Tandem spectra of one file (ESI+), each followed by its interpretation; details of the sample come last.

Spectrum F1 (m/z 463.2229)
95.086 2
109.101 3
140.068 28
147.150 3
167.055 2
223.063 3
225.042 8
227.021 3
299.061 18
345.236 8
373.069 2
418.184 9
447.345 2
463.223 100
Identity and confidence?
Small ions: 147.150 C7H19N2O+, 109.101 C8H13+, 95.086 C7H11+. Elutes at 12.6 min.

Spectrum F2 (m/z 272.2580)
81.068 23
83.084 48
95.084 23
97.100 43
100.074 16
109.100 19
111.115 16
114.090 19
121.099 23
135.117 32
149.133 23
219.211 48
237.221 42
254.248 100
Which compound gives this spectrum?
Ion formula C16H34NO2+; adduct and structure open. Elutes at 12.5 min.

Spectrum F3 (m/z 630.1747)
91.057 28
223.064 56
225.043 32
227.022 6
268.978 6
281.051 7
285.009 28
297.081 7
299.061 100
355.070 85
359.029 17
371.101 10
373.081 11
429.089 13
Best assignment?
Reads as siloxane background ion. Elutes at 12.8 min.

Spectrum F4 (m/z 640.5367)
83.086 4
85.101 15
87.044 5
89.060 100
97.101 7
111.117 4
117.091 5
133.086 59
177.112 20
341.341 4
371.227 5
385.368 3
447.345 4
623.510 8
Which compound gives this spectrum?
Tentatively CCCCCCCCCCCCCCCCCCOCCOCCOCCOCCOCCOCCOCCOCCO or a related isomer (C34H70O9, [M+NH4]+). Class: Organooxygen compounds. Elutes at 13.2 min.
Peaks:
  m/z 623.510 C34H71O9+
  m/z 371.227 C16H35O9+
  m/z 341.341 C22H45O2+
  m/z 117.091 C6H13O2+
  m/z 111.117 C8H15+
  m/z 97.101 C7H13+
  m/z 87.044 C4H7O2+
  m/z 85.101 C6H13+
Chance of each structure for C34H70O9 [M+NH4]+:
  CCCCCCCCCCCCCCCCCCOCCOCCOCCOCCOCCOCCOCCOCCO: 63%
  none of these: 37%

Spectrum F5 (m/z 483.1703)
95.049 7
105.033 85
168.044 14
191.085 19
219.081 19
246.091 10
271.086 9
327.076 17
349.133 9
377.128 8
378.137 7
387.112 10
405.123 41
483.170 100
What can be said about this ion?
Losses from the precursor: C6H6 to 405.123. Small ions: 95.049 C6H7O+. Ranked ion formulas (unconfirmed): C32H23N2O3+, score 0.23. Elutes at 12.3 min.

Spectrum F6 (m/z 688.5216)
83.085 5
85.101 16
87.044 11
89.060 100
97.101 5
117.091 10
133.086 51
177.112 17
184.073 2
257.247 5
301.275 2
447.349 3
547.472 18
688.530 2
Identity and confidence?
Tentatively CCCCCCCCCCCCOCCOCCOCCOCCOCCOCCOCCOCCOCCOCCOCCO or a related isomer (C34H70O12, [M+NH4]+). Class: Organooxygen compounds. Elutes at 12.6 min.
Peaks:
  m/z 257.247 C16H33O2+
  m/z 177.112 C8H17O4+
  m/z 133.086 C6H13O3+
  m/z 117.091 C6H13O2+
  m/z 97.101 C7H13+
  m/z 89.060 C4H9O2+
  m/z 87.044 C4H7O2+
  m/z 85.101 C6H13+
  m/z 83.085 C6H11+
Chance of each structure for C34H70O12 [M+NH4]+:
  CCCCCCCCCCCCOCCOCCOCCOCCOCCOCCOCCOCCOCCOCCOCCO: 51%
  none of these: 49%

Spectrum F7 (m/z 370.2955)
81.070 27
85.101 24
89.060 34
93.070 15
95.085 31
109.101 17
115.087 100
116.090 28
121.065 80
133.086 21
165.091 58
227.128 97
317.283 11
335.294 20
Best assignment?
C21H40NO4+; most likely C21H36O4 as [M+NH4]+. No structure assigned. Elutes at 12.3 min.
Peaks:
  m/z 227.128 C12H19O4+
  m/z 165.091 C10H13O2+
  m/z 121.065 C8H9O+
  m/z 109.101 C8H13+
  m/z 95.085 C7H11+
  m/z 93.070 C7H9+
  m/z 85.101 C6H13+
  m/z 81.070 C6H9+

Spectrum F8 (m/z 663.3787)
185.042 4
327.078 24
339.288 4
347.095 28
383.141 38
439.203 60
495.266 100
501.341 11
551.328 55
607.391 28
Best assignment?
Ranked ion formulas (unconfirmed): C42H51N2O5+, score 0.14. Elutes at 12.7 min.
